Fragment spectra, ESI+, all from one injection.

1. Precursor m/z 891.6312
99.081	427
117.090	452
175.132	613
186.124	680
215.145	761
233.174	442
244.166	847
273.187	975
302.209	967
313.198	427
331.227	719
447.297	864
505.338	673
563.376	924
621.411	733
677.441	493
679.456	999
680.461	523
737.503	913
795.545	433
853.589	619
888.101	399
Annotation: By mass alone: 99.081 C6H11O+. Elutes at 536 s.

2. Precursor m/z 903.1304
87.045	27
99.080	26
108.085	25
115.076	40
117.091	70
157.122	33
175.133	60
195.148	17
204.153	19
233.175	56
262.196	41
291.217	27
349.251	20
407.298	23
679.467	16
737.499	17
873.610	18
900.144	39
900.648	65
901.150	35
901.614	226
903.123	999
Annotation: By mass alone: 117.091 C6H13O2+, 99.080 C6H11O+, 87.045 C4H7O2+. Elutes at 535 s.

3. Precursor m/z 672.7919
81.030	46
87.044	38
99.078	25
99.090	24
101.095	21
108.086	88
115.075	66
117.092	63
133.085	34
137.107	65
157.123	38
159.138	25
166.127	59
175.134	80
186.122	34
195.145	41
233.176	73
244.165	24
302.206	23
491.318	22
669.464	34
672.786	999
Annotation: By mass alone: 159.138 C9H19O2+, 137.107 C8H13N2+, 117.092 C6H13O2+, 87.044 C4H7O2+. Elutes at 536 s.

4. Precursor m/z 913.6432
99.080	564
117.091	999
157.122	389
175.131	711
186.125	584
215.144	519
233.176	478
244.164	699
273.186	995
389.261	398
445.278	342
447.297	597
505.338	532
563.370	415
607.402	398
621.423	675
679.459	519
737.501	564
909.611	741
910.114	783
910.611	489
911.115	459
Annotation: By mass alone: 157.122 C9H17O2+, 117.091 C6H13O2+, 99.080 C6H11O+. Elutes at 534 s.

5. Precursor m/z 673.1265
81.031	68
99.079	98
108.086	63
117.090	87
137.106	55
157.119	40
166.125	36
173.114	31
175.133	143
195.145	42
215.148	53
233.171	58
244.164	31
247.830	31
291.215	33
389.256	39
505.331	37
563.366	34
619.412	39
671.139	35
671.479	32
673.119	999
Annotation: Unknown. Elutes at 535 s.

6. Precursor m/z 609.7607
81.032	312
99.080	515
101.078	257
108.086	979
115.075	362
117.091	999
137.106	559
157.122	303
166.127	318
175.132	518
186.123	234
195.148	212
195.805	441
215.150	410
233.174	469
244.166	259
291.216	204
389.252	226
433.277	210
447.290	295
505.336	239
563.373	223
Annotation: By mass alone: 157.122 C9H17O2+, 117.091 C6H13O2+. Elutes at 534 s.

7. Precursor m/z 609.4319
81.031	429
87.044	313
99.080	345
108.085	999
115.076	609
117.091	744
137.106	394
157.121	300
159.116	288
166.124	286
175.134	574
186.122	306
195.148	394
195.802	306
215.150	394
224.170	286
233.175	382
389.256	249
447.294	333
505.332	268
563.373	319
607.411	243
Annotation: By mass alone: 159.116 C12H15+, 117.091 C6H13O2+, 99.080 C6H11O+, 87.044 C4H7O2+. Elutes at 533 s.

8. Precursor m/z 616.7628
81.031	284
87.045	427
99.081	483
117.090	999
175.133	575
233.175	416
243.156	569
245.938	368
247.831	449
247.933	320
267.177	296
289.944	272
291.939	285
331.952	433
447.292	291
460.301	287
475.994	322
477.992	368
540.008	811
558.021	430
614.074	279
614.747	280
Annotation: Likely inorganic or metal-containing ion. This scan alone may not settle the call. Elutes at 532 s.
